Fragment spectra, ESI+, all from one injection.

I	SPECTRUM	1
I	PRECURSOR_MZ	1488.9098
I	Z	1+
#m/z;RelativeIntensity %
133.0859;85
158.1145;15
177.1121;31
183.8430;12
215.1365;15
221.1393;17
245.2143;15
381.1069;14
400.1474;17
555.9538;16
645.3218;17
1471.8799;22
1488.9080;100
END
Precursor loses NH3 to 1471.8799. Low-mass fragments fit 133.0859 C6H13O3+. Often a marker: 133.0859 (polyethylene glycol unit); isomers are possible. RT 7.3 min.

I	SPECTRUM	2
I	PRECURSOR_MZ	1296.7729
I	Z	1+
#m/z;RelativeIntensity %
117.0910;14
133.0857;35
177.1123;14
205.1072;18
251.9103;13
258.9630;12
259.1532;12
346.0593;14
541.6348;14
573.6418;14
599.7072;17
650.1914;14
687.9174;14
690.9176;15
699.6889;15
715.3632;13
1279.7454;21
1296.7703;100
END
Precursor loses NH3 to 1279.7454. Low-mass fragments fit 133.0857 C6H13O3+, 117.0910 C6H13O2+. Often a marker: 133.0857 (polyethylene glycol unit); isomers are possible. RT 7.3 min.

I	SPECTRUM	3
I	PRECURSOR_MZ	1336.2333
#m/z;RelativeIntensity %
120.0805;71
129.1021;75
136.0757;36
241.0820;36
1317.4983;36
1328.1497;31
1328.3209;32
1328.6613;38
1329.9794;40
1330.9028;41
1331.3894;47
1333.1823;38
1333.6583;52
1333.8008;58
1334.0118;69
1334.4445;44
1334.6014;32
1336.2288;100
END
Low-mass fragments fit 136.0757 C8H10NO+, 129.1021 C6H13N2O+, 120.0805 C8H10N+. Often a marker: 136.0757 (tyrosine immonium), 120.0805 (phenylalanine immonium); isomers are possible. RT 7.7 min.

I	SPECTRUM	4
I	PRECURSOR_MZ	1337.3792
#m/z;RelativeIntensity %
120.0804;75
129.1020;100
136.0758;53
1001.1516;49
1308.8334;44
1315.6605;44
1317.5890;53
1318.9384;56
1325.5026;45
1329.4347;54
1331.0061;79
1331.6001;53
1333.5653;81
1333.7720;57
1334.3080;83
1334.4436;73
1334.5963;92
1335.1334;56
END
Low-mass fragments fit 136.0758 C8H10NO+, 129.1020 C6H13N2O+, 120.0804 C8H10N+. Often a marker: 136.0758 (tyrosine immonium), 120.0804 (phenylalanine immonium); isomers are possible. RT 7.7 min.

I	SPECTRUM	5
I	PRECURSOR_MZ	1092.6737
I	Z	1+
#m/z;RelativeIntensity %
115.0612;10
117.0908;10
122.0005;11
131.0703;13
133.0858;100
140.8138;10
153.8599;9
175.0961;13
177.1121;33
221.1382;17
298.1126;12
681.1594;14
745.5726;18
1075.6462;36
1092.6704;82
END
Tentatively OCCOCCOCCOCCOCCOCCOCCOCCOCCOCCOCCOCCOCCOCCOCCOCCOCCOCCOCCOCCOCCOCCOCCOCCO (C48H98O25, [M+NH4]+). Estimated probability 0.67. RT 7.2 min.
Chance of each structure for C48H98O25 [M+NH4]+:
- OCCOCCOCCOCCOCCOCCOCCOCCOCCOCCOCCOCCOCCOCCOCCOCCOCCOCCOCCOCCOCCOCCOCCOCCO: 0.67
- none of these: 0.33
Annotated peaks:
- m/z 1092.6704 precursor
- m/z 1075.6462 C48H99O25+ (loss of NH3)
- m/z 298.1126 C10H20NO9+
- m/z 221.1382 C10H21O5+
- m/z 177.1121 C8H17O4+
- m/z 175.0961 C8H15O4+
- m/z 133.0858 C6H13O3+
- m/z 131.0703 C6H11O3+
- m/z 117.0908 C6H13O2+

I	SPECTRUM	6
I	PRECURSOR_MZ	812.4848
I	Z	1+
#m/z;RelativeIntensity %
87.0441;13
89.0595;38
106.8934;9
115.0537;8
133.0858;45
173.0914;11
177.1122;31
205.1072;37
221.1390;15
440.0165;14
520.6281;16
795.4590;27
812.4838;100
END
Tentative composition C35H74NO19+. Estimated probability 0.51. RT 7.1 min.
Chance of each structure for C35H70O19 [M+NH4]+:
- O=C(O)CCOCCOCCOCCOCCOCCOCCOCCOCCOCCOCCOCCOCCOCCOCCOCCOCCO: 0.34
- none of these: 0.66
Annotated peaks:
- m/z 812.4838 precursor
- m/z 795.4590 C35H71O19+ (loss of NH3)
- m/z 221.1390 C10H21O5+
- m/z 205.1072 C9H17O5+
- m/z 177.1122 C8H17O4+
- m/z 133.0858 C6H13O3+
- m/z 115.0537 C9H7+
- m/z 89.0595 C4H9O2+
- m/z 87.0441 C4H7O2+

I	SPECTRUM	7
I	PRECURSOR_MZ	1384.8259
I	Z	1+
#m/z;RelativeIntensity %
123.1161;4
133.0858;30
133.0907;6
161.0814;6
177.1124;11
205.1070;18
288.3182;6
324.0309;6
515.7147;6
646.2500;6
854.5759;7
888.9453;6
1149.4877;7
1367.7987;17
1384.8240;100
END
Precursor loses NH3 to 1367.7987. Low-mass fragments fit 133.0858 C6H13O3+. Often a marker: 133.0858 (polyethylene glycol unit); isomers are possible. RT 7.6 min.

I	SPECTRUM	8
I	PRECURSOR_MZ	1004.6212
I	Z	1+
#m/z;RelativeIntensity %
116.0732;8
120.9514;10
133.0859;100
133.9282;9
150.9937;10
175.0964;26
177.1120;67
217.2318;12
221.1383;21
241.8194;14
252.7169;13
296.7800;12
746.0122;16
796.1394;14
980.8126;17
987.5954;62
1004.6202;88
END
Precursor loses NH3 to 987.5954. Low-mass fragments fit 133.0859 C6H13O3+. Often a marker: 133.0859 (polyethylene glycol unit); isomers are possible. RT 7.0 min.

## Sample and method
MS platform: Orbitrap Fusion Lumos
Study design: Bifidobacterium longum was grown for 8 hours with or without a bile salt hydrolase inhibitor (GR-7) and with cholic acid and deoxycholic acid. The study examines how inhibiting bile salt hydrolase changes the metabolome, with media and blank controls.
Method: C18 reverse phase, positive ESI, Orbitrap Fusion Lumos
Run type: blank
Project: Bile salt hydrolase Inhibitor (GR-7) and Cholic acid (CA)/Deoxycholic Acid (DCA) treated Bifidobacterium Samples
